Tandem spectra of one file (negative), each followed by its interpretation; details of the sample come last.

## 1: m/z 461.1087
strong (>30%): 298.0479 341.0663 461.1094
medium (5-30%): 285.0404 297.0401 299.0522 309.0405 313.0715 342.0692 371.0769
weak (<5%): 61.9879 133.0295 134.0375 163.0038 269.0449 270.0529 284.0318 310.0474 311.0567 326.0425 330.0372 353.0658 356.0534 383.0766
[M-H]- of C22H22O11; probably Swertiajaponin, COc1cc2oc(-c3ccc(O)c(O)c3)cc(=O)c2c(O)c1C1OC(CO)C(O)C(O)C1O or a near isomer. Likely class: Flavonoids. (p = 0.77). CE 27.5.

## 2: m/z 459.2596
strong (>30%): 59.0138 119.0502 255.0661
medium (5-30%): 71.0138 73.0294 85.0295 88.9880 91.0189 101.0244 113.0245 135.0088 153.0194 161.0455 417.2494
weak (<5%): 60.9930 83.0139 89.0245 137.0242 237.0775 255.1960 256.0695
Precursor loses C2H2O to 417.2494. Low-mass fragments fit 113.0245 C5H5O3-, 101.0244 C4H5O3-, 85.0295 C4H5O2-, 71.0138 C3H3O2-, 59.0138 C2H3O2-. Formula: undetermined. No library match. CE 27.5.

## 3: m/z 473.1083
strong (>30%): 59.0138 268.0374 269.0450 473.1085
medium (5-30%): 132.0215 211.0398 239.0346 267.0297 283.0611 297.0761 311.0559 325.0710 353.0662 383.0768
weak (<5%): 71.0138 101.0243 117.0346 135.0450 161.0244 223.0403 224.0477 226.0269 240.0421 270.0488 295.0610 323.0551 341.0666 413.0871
Precursor loses C6H10O5 to 311.0559, C6H8O6 to 297.0761. [M-H]- of C23H22O11; probably Apigenin 7-O-(6''-O-acetylglucoside), CC(=O)OCC1OC(Oc2cc(O)c3c(=O)cc(-c4ccc(O)cc4)oc3c2)C(O)C(O)C1O or a near isomer. Likely class: Flavonoids. (p = 0.78). CE 27.5.
Candidates for C23H22O11 [M-H]-, with the chance of each: CC(=O)OCC1OC(Oc2ccc(-c3cc(=O)c4c(O)cc(O)cc4o3)cc2)C(O)C(O)C1O (in silico) (0.09); Apigenin 7-O-(6''-O-acetylglucoside), CC(=O)OCC1OC(Oc2cc(O)c3c(=O)cc(-c4ccc(O)cc4)oc3c2)C(O)C(O)C1O (0.08); none of these (0.83)

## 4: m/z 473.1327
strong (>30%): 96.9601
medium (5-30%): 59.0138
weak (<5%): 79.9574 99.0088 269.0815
Low-mass fragments fit 59.0138 C2H3O2-. Candidate ion formulas, none certain: C22H25N4O4S2- 0.32. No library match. CE 27.5.

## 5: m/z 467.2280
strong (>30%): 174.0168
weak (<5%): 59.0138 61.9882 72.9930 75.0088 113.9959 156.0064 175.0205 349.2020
Best ion formula, uncertain: C24H35O9-. (p = 0.83). CE 27.5.

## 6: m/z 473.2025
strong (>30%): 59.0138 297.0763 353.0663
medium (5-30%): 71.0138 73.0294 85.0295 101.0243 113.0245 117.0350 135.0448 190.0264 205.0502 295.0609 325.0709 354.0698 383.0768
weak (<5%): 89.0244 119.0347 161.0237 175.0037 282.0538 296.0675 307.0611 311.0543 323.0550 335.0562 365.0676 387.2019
C22H33O11-; most likely C22H34O11 as [M-H]-. No structure assigned. CE 27.5.

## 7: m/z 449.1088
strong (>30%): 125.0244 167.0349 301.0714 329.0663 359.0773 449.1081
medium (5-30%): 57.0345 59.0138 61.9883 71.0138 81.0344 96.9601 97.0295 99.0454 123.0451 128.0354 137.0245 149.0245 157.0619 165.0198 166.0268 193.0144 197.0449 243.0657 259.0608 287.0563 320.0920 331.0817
Precursor loses C6H10O5 to 287.0563. [M-H]- of C21H22O11; probably O=C1c2c(cc(O)c(C3OC(CO)C(O)C(O)C3O)c2O)OC(c2ccc(O)cc2)C1O or a near isomer. Likely class: Flavonoids. (p = 0.81). CE 27.5.
Candidates for C21H22O11 [M-H]-, with the chance of each: O=C1c2c(cc(O)c(C3OC(CO)C(O)C(O)C3O)c2O)OC(c2ccc(O)cc2)C1O (0.08); O=C1c2c(O)cc(O)c(C3OC(CO)C(O)C(O)C3O)c2OC(c2ccc(O)cc2)C1O (0.05); none of these (0.87)

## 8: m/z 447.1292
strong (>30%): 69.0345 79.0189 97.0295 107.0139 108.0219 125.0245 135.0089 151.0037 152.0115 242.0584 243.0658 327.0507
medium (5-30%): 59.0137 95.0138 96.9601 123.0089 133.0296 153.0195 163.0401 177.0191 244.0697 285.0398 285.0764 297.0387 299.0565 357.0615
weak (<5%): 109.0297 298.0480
[M-H]- of C22H24O10; a weak lead is CC(=O)OC1C(Oc2ccc(O)cc2C(=O)OCc2ccccc2)OC(CO)C(O)C1O or something close to it. Likely class: Organooxygen compounds. (p = 0.52). CE 27.5.

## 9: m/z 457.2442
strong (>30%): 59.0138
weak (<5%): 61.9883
Best ion formula, uncertain: C23H37O9-. (p = 0.81). CE 27.5.

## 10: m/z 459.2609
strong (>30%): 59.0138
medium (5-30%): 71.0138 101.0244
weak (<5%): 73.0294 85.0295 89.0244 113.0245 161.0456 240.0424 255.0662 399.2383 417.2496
C23H39O9-; most likely C23H40O9 as [M-H]-. No structure assigned. (p = 0.74). CE 27.5.

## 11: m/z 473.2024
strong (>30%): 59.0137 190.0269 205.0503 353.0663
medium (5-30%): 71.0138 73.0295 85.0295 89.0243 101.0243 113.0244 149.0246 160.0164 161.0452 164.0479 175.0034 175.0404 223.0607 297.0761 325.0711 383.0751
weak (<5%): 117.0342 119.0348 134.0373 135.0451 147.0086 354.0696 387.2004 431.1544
C22H33O11-; most likely C22H34O11 as [M-H]-. No structure assigned. (p = 0.80). CE 27.5.

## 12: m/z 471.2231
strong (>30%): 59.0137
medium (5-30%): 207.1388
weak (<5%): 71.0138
Low-mass fragments fit 59.0137 C2H3O2-. Candidate ion formulas, none certain: C23H35O10- 0.90. Top candidate: [M-H]- of C23H36O10. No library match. CE 27.5.

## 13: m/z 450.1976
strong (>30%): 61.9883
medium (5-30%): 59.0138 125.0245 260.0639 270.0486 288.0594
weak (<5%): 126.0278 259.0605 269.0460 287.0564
Low-mass fragments fit 125.0245 C6H5O3-, 59.0138 C2H3O2-. Formula: undetermined. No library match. CE 27.5.

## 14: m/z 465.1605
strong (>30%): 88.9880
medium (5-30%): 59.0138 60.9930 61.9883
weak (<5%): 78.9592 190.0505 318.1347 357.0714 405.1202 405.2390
Low-mass fragments fit 59.0138 C2H3O2-. Candidate ion formulas, none certain: C24H25N4O4S- 0.36. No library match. CE 27.5.

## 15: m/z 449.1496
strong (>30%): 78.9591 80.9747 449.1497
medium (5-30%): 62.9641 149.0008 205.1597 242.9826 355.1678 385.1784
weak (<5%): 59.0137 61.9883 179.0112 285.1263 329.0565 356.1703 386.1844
C19H31O8P2-; most likely C19H32O8P2 as [M-H]-. No structure assigned. (p = 0.72). CE 27.5.

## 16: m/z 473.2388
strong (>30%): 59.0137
Best ion formula, uncertain: C23H37O10-. (p = 0.51). CE 27.5.

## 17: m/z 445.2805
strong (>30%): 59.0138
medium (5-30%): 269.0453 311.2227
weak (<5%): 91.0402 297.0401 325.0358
Best ion formula, uncertain: C23H41O8-. (p = 0.73). CE 27.5.

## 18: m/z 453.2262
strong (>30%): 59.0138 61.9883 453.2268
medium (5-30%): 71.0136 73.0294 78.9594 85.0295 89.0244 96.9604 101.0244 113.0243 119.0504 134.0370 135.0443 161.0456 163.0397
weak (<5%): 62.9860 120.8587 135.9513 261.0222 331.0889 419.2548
Low-mass fragments fit 113.0243 C5H5O3-, 101.0244 C4H5O3-, 73.0294 C3H5O2-, 71.0136 C3H3O2-, 59.0138 C2H3O2-. Formula: undetermined. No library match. CE 27.5.

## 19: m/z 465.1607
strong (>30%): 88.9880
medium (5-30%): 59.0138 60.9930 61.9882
Low-mass fragments fit 59.0138 C2H3O2-. Candidate ion formulas, none certain: C24H25N4O4S- 0.60. Top candidate: [M-H]- of C24H26N4O4S. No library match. CE 27.5.

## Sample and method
Study organism: Erythrina variegata
MS platform: Q Exactive
Study: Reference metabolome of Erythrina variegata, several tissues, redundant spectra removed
